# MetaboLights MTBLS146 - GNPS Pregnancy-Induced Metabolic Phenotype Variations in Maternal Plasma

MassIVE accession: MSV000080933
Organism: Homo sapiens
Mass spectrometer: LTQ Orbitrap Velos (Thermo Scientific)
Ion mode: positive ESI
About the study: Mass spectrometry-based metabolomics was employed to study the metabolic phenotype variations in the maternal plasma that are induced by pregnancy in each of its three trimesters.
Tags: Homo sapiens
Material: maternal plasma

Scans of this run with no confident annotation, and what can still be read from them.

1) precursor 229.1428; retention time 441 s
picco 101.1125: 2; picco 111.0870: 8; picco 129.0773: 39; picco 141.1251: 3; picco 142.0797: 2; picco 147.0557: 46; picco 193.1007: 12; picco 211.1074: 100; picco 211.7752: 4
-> Ion formula probably C12H21O4+. This scan alone may not settle the call. Much of the strong signal is not assigned to this ion.

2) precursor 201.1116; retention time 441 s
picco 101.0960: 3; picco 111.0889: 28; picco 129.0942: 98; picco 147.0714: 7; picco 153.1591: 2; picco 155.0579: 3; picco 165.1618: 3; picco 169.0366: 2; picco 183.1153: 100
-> Ion formula probably C10H17O4+. This scan alone may not settle the call. Much of the strong signal is not assigned to this ion.

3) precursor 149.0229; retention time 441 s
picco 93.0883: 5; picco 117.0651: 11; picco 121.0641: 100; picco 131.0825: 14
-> Ion formula probably C8H5O3+. Much of the strong signal is not assigned to this ion.

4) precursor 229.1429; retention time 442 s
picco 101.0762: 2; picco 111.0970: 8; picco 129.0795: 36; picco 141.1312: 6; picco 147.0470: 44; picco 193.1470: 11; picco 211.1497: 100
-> Composition C12H21O4+; not identified further. This scan alone may not settle the call. Much of the strong signal is not assigned to this ion.

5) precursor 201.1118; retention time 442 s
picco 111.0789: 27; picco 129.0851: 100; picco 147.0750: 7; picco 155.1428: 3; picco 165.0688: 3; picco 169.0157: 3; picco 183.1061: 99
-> Ion formula probably C10H17O4+. This scan alone may not settle the call. Much of the strong signal is not assigned to this ion.

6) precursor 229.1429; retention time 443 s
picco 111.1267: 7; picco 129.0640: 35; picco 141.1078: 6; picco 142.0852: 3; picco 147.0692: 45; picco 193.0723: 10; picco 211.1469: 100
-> Ion formula probably C12H21O4+. This scan alone may not settle the call. Much of the strong signal is not assigned to this ion.

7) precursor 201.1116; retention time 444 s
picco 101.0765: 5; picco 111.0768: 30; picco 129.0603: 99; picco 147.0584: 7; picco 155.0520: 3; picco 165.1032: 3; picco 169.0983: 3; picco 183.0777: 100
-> Ion formula probably C10H17O4+. This scan alone may not settle the call. Much of the strong signal is not assigned to this ion.

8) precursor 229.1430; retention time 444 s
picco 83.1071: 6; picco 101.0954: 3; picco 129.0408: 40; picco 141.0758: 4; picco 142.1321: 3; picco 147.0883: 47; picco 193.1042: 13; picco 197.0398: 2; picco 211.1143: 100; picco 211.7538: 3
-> Ion formula probably C12H21O4+. This scan alone may not settle the call. Much of the strong signal is not assigned to this ion.

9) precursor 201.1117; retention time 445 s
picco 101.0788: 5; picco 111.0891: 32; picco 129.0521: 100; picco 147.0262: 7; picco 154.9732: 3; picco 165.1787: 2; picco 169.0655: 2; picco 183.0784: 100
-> Ion formula probably C10H17O4+. This scan alone may not settle the call. Much of the strong signal is not assigned to this ion.

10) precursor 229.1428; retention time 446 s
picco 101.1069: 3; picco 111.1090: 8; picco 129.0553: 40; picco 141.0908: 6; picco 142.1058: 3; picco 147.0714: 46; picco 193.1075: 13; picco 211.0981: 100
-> Ion formula probably C12H21O4+. This scan alone may not settle the call. Much of the strong signal is not assigned to this ion.

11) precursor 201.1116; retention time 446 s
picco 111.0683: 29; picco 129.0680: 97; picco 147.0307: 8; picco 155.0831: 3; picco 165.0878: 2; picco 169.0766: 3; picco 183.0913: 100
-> Ion formula probably C10H17O4+. This scan alone may not settle the call. Much of the strong signal is not assigned to this ion.

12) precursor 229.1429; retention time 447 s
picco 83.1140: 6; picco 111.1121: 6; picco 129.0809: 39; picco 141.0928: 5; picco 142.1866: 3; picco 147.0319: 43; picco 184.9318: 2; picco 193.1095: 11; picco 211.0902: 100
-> Ion formula probably C12H21O4+. This scan alone may not settle the call. Much of the strong signal is not assigned to this ion.

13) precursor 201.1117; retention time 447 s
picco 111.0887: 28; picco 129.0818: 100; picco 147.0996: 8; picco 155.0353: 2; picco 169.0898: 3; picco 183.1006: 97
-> Ion formula probably C10H17O4+. This scan alone may not settle the call. Much of the strong signal is not assigned to this ion.

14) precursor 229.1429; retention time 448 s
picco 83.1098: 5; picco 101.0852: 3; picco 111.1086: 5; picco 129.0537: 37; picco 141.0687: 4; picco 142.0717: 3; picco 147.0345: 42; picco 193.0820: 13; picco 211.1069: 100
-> Ion formula probably C12H21O4+. This scan alone may not settle the call. Much of the strong signal is not assigned to this ion.

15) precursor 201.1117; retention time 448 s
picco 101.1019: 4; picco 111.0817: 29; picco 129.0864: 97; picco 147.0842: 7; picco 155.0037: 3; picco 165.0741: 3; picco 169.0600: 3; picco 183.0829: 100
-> Ion formula probably C10H17O4+. This scan alone may not settle the call. Much of the strong signal is not assigned to this ion.
